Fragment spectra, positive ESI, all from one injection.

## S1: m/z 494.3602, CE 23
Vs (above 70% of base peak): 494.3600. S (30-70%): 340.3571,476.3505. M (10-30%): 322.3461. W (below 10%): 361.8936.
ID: Tentative composition C25H53NO6P+. The spectrum may be mixed. It comes off at 5.8 min.
Fragment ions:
  322.3461: C22H44N+
  340.3571: C22H46NO+
  476.3505: C25H51NO5P+ (H2O lost)
  494.3600: C25H53NO6P+ (precursor)

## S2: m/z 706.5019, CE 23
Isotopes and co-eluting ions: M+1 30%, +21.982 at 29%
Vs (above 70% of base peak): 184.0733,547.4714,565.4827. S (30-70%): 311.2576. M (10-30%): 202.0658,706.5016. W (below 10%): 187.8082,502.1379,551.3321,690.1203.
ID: Tentative composition C37H73NO9P+. It comes off at 5.8 min.
Fragment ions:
  184.0733: C5H15NO4P+
  202.0658: C15H8N+
  311.2576: C19H35O3+
  547.4714: C35H63O4+
  565.4827: C35H65O5+
  706.5016: C37H73NO9P+ (precursor)

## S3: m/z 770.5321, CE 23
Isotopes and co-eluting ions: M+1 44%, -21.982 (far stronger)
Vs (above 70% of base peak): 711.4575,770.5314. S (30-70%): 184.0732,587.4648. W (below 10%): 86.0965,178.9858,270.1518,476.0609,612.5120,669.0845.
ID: Likely the lipid PS O-34:1 (C40H78NO9P, [M+Na]+). Another ion of the same compound would help confirm this. It comes off at 5.8 min.
Fragment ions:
  86.0965: C5H12N+
  587.4648: C35H64NaO5+
  612.5120: C36H71NO4P+
  711.4575: C37H69NaO9P+ (C3H9N lost)
  770.5314: C40H78NNaO9P+ (precursor)

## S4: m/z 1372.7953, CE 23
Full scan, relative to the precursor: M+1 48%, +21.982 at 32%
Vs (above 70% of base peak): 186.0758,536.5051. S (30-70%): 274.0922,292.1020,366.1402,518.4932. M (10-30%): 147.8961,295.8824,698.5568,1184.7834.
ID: Tentative composition C65H118N3O27+. It comes off at 5.9 min.
Candidates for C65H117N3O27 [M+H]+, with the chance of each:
  GM2 t18:0/16:1, CCCCCCC=CCCCCCCCC(=O)NC(COC1OC(CO)C(OC2OC(CO)C(OC3OC(CO)C(O)C(O)C3NC(C)=O)C(OC3(C(=O)O)CC(O)C(NC(C)=O)C(C(O)C(O)CO)O3)C2O)C(O)C1O)C(O)C(O)CCCCCCCCCCCCCC, p=19%
  CCCCCCCCCCCCCC=CC(O)C(COC1OC(CO)C(OC2OC(CO)C(OC3OC(CO)C(O)C(O)C3NC(C)=O)C(OC3(C(=O)O)CC(O)C(NC(=O)CO)C(C(O)C(O)CO)O3)C2O)C(O)C1O)NC(=O)CCCCCCCCCCCCCCC, p=4%
  not listed, p=77%
Fragment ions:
  186.0758: C8H12NO4+
  274.0922: C11H16NO7+
  292.1020: C11H18NO8+
  518.4932: C34H64NO2+

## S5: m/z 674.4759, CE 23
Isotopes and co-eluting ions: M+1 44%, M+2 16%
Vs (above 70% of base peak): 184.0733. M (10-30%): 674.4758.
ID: Ion C36H69NO8P+, likely [M+H]+ of C36H68NO8P; structure open. It comes off at 5.9 min.
Fragment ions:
  184.0733: C5H15NO4P+
  674.4758: C36H69NO8P+ (precursor)

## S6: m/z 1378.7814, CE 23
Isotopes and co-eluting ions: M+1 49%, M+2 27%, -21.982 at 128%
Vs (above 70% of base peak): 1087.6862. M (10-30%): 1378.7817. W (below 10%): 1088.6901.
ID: Ion C65H117N3NaO26+, likely [M+Na]+ of C65H117N3O26; structure open. It comes off at 5.9 min.
Candidates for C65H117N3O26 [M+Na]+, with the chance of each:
  GM2 d18:1/16:0, CCCCCCCCCCCCCC=CC(O)C(COC1OC(CO)C(OC2OC(CO)C(OC3OC(CO)C(O)C(O)C3NC(C)=O)C(OC3(C(=O)O)CC(O)C(NC(C)=O)C(C(O)C(O)CO)O3)C2O)C(O)C1O)NC(=O)CCCCCCCCCCCCCCC, p=45%
  GM2 d20:0/14:1, CCCCC=CCCCCCCCC(=O)NC(COC1OC(CO)C(OC2OC(CO)C(OC3OC(CO)C(O)C(O)C3NC(C)=O)C(OC3(C(=O)O)CC(O)C(NC(C)=O)C(C(O)C(O)CO)O3)C2O)C(O)C1O)C(O)CCCCCCCCCCCCCCCCC, p=15%
  CCCCCCCCCCCCCC=CC(O)C(COC1OC(CO)C(OC2OC(CO)C(OC3OC(COC4(C(=O)O)CC(O)C(NC(C)=O)C(C(O)C(O)CO)O4)C(O)C(O)C3NC(C)=O)C(O)C2O)C(O)C1O)NC(=O)CCCCCCCCCCCCCCC, p=6%
  not listed, p=34%

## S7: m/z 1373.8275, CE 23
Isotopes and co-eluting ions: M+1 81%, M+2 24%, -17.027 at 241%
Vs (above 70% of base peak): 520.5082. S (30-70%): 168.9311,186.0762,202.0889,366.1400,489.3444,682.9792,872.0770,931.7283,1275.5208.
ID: Composition C65H121N4O26+; not identified further. Another ion of the same compound would help confirm this. It comes off at 6.0 min.

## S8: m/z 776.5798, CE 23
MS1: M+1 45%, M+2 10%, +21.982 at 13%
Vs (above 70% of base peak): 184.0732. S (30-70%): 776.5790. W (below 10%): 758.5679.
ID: Likely the lipid PC 34:1;O (C42H82NO9P, [M+H]+). It comes off at 6.0 min.
Fragment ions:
  184.0732: C5H15NO4P+
  758.5679: C42H81NO8P+ (H2O lost)
  776.5790: C42H83NO9P+ (precursor)

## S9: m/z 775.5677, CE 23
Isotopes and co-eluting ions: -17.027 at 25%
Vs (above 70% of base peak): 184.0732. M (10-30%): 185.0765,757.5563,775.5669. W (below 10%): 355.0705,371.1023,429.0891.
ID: A weak lead: PC 34:2;O, C42H80NO9P, [M+H]+. What was isolated is the M+1 isotope of that ion. It comes off at 6.0 min.

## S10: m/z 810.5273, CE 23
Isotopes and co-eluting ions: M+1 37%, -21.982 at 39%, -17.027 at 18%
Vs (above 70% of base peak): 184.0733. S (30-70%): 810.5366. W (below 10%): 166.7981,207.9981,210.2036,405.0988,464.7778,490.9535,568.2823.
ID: Likely the lipid PS 38:5 (C44H76NO10P, [M+H]+). It comes off at 6.0 min.
Fragment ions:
  184.0733: C5H15NO4P+
  810.5366: C44H77NO10P+ (precursor)

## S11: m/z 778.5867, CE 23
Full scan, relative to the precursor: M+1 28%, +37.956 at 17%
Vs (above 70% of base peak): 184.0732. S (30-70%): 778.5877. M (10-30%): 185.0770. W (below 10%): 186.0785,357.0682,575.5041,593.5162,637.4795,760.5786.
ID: A weak lead: PC 34:1;O, C42H82NO9P, [M+H]+. What was isolated is the M+2 isotope of that ion. It comes off at 6.0 min.

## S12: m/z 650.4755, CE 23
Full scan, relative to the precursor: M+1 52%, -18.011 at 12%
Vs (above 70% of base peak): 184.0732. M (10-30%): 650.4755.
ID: Ion C34H69NO8P+, likely [M+H]+ of C34H68NO8P; structure open. This scan alone may not settle the call. It comes off at 6.1 min.
Fragment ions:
  184.0732: C5H15NO4P+
  650.4755: C34H69NO8P+ (precursor)

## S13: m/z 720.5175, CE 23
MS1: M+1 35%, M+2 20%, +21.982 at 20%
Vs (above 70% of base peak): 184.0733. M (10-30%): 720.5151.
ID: A weak lead: PS O-32:1, C38H74NO9P, [M+H]+. It comes off at 6.1 min.
Fragment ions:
  184.0733: C5H15NO4P+
  720.5151: C38H75NO9P+ (precursor)

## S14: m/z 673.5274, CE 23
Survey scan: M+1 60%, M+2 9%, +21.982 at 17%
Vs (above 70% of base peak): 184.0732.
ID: Ion C37H74N2O6P+, likely [M+H]+ of C37H73N2O6P; structure open. Likely class: Sphingolipids. It comes off at 6.1 min.
Fragment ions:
  184.0732: C5H15NO4P+

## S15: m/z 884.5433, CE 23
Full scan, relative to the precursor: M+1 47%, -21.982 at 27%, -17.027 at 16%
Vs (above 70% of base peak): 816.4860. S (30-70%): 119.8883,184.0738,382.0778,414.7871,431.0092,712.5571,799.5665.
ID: Tentative composition C50H79NO10P+. This scan alone may not settle the call. It comes off at 6.1 min.

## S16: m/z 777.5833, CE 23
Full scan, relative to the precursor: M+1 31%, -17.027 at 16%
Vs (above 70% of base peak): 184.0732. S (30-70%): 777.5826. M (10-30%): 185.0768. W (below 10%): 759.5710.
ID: A weak lead: PC 34:1;O, C42H82NO9P, [M+H]+. What was isolated is the M+1 isotope of that ion. It comes off at 6.1 min.

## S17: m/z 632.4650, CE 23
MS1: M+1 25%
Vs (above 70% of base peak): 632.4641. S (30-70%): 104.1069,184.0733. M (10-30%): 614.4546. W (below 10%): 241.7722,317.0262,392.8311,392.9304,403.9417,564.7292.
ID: Likely the lipid LPC 26:2 (C34H66NO7P, [M+H]+). It comes off at 6.1 min.
Fragment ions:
  104.1069: C5H14NO+
  184.0733: C5H15NO4P+
  614.4546: C34H65NO6P+ (H2O lost)
  632.4641: C34H67NO7P+ (precursor)

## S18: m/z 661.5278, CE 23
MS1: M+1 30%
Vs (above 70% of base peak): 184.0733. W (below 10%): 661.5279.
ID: Ion C36H74N2O6P+, likely [M+H]+ of C36H73N2O6P; structure open. It comes off at 6.2 min.
Fragment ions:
  184.0733: C5H15NO4P+
  661.5279: C36H74N2O6P+ (precursor)

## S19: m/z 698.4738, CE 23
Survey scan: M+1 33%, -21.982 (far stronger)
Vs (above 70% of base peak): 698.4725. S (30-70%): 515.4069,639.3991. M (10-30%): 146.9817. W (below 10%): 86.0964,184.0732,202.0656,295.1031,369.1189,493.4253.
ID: Likely the lipid PC 28:1 (C36H70NO8P, [M+Na]+). It comes off at 6.2 min.
Fragment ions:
  86.0964: C5H12N+
  146.9817: C2H5NaO4P+
  493.4253: C31H57O4+
  515.4069: C31H56NaO4+
  639.3991: C33H61NaO8P+ (C3H9N lost)
  698.4725: C36H70NNaO8P+ (precursor)

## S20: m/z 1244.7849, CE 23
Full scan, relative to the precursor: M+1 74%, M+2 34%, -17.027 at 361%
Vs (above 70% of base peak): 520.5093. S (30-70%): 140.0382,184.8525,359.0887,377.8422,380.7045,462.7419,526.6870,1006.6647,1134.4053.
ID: Composition C60H114N3O23+; not identified further. Another ion of the same compound would help confirm this. Much of the strong signal is not assigned to this ion. It comes off at 6.2 min.

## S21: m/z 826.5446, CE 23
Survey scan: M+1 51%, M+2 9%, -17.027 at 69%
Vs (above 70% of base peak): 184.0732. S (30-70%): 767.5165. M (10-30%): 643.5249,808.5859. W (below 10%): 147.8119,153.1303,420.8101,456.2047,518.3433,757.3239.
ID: Tentative composition C41H81NO13P+. Another ion of the same compound would help confirm this. It comes off at 6.3 min.
Fragment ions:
  184.0732: C5H15NO4P+

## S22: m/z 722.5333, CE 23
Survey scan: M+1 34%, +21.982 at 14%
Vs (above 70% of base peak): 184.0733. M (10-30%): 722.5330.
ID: Likely the lipid PS O-32:0 (C38H76NO9P, [M+H]+). It comes off at 6.3 min.
Fragment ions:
  184.0733: C5H15NO4P+
  722.5330: C38H77NO9P+ (precursor)

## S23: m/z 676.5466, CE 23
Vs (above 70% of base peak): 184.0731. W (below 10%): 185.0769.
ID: A weak lead: SM 32:1;O2, C37H75N2O6P, [M+H]+. What was isolated is the M+1 isotope of that ion. The spectrum may be mixed. It comes off at 6.3 min.

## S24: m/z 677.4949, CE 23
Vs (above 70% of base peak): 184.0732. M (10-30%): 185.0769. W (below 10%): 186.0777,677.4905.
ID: Likely the lipid PC 28:1 (C36H70NO8P, [M+H]+). What was isolated is the M+1 isotope of that ion. The spectrum may be mixed. It comes off at 6.3 min.

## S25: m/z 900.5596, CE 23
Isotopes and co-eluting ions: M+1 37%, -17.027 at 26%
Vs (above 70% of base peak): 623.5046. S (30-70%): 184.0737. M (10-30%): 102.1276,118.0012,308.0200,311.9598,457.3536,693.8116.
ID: Tentative composition C47H83NO13P+. It comes off at 6.3 min.
Fragment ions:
  184.0737: C5H15NO4P+
  457.3536: C29H47NO3+•
  623.5046: C41H67O4+

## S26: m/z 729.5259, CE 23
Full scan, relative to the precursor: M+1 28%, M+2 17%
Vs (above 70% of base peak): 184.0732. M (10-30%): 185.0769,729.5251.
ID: Lipid PC 32:3 (C40H74NO8P, [M+H]+); chains and positions are not fixed. What was isolated is the M+1 isotope of that ion. It comes off at 6.4 min.

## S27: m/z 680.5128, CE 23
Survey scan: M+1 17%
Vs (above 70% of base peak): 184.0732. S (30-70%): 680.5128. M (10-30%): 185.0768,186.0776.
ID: Likely the lipid PC 28:0 (C36H72NO8P, [M+H]+). What was isolated is the M+2 isotope of that ion. It comes off at 6.4 min.

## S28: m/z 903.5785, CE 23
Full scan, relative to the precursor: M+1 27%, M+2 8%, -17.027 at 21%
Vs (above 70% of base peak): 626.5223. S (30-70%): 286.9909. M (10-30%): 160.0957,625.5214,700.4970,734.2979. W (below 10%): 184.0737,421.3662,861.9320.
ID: Composition C47H85NO13P+; not identified further. What was isolated is the M+1 isotope of that ion. It comes off at 6.4 min.

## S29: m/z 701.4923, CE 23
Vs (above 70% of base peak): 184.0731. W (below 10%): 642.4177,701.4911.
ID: Tentative composition C36H72NNaO8P+. What was isolated is the M+1 isotope of that ion. The spectrum may be mixed. It comes off at 6.5 min.

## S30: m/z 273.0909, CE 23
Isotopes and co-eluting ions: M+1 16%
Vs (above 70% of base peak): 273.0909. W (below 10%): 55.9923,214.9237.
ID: Tentative composition C19H13O2+. This scan alone may not settle the call. It comes off at 6.5 min.

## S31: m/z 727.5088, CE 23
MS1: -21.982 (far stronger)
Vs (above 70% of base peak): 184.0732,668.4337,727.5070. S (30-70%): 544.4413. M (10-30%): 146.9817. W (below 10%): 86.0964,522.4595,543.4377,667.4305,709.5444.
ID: Composition C38H74NNaO8P+; not identified further. Likely class: Glycerophospholipids. What was isolated is the M+1 isotope of that ion. It comes off at 6.5 min.

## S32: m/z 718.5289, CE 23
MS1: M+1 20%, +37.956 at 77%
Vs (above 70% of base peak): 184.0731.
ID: Tentative composition C39H75NO8P+. It comes off at 6.5 min.

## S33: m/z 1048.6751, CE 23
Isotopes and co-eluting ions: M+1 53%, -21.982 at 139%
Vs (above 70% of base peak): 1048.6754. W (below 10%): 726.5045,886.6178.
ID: Tentative composition C52H99NNaO18+. Another ion of the same compound would help confirm this. It comes off at 6.5 min.

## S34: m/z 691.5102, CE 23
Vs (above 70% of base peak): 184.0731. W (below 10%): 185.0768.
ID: Likely the lipid PC 29:1 (C37H72NO8P, [M+H]+). What was isolated is the M+1 isotope of that ion. The spectrum may be mixed. It comes off at 6.5 min.

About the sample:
Organism: Homo sapiens
Instrument: Thermo Orbitrap Exploris 240
Preparation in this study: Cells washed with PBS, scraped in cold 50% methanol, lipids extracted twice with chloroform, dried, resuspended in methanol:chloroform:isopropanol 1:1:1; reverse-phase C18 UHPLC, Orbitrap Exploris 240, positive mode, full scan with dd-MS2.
Strain: HFF-hTERT fibroblasts
Material: cultured fibroblast cells
Treatment: mock infection
Time: 72 hours post infection
Dataset: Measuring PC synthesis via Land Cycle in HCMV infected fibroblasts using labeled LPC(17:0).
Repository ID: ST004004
